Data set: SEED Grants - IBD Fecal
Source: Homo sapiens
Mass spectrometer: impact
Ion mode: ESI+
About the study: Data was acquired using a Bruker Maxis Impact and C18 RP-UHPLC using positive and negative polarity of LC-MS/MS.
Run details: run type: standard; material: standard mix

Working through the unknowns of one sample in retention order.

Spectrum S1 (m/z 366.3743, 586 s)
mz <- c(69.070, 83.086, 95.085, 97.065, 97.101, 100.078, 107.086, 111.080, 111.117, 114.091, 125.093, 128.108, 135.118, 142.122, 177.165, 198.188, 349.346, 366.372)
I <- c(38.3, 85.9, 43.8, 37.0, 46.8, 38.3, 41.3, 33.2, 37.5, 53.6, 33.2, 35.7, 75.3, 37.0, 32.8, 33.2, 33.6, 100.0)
annotation <- c("C5H9+", "C6H11+", "C7H11+", "C6H9O+", "C7H13+", NA, "C8H11+", "C7H11O+", "C8H15+", "C6H12NO+", NA, "C7H14NO+", "C10H15+", "C8H16NO+", "C13H21+ (loss of C11H27NO)", NA, "C24H45O+ (loss of NH3)", "precursor")
ID: Probably FA 24:1 amide, C24H47NO, as [M+H]+.

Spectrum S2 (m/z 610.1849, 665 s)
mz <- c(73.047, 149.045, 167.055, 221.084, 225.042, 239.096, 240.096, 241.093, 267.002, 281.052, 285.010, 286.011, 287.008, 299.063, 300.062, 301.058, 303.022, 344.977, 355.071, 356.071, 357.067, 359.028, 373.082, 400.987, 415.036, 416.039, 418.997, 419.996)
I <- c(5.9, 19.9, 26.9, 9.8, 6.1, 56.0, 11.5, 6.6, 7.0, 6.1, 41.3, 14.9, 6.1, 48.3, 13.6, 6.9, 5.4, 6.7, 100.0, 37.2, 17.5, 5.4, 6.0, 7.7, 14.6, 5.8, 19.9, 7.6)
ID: Likely siloxane background ion.

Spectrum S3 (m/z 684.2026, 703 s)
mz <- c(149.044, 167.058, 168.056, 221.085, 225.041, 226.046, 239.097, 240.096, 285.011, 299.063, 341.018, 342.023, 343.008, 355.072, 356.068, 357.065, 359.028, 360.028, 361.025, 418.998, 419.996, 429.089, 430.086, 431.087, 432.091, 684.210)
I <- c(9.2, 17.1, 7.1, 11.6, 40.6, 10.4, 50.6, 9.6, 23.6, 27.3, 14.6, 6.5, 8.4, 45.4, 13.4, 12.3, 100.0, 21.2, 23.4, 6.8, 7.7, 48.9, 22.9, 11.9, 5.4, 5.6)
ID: Likely siloxane background ion.
